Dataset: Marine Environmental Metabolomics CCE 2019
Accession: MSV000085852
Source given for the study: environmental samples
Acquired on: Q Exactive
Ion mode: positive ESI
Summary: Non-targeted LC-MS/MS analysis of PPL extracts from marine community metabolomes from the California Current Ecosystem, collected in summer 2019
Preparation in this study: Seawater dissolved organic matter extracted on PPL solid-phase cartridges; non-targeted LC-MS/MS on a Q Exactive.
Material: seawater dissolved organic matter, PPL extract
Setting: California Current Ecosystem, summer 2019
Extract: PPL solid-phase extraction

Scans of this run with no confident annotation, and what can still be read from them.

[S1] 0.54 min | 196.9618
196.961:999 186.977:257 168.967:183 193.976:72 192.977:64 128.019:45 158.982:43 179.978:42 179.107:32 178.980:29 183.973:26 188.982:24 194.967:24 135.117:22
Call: Likely inorganic or metal-containing ion. Confidence 0.80.

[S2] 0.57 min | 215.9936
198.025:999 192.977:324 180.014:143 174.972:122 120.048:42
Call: Likely inorganic or metal-containing ion. A better scan would help confirm this. Confidence 0.78.

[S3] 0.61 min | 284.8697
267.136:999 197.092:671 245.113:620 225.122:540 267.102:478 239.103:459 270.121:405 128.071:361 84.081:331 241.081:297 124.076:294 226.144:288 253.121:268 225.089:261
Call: Small ions: 84.081 C5H10N+.

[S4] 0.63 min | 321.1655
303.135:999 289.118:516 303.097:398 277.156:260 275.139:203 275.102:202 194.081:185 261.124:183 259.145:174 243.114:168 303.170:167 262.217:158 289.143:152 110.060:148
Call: Tentative composition C13H25N2O7+. This ion alone may not settle the call.

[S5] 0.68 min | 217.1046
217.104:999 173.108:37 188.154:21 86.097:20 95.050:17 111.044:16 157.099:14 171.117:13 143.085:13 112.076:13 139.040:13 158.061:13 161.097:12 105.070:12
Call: Small ions: 143.085 C11H11+, 112.076 C6H10NO+, 105.070 C8H9+, 86.097 C5H12N+.

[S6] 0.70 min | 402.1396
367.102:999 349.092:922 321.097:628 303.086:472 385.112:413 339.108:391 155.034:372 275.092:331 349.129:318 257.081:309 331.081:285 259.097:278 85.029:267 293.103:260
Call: Ion C17H24NO10+, likely [M+NH4]+ of C17H20O10; structure open. Confidence 0.97.
Peaks:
  349.092 C17H17O8+
  339.108 C16H19O8+
  331.081 C17H15O7+
  321.097 C16H17O7+
  303.086 C16H15O6+
  293.103 C15H17O6+
  275.092 C15H15O5+
  259.097 C15H15O4+
  257.081 C15H13O4+
  155.034 C7H7O4+
  85.029 C4H5O2+

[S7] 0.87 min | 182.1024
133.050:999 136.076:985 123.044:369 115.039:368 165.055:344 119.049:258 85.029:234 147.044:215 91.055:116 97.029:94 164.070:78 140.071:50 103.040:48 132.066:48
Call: Ion C6H16NO5+, likely [M+NH4]+ of C6H12O5; structure open. Some main peaks are unassigned, so the spectrum may be mixed.

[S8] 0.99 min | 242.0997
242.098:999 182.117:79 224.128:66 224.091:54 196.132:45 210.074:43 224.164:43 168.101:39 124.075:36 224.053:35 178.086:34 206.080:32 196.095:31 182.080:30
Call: Losses from the precursor: CH4O to 210.074, 2 H2O to 206.080, CH2O2 to 196.095, C2H4O2 to 182.080.
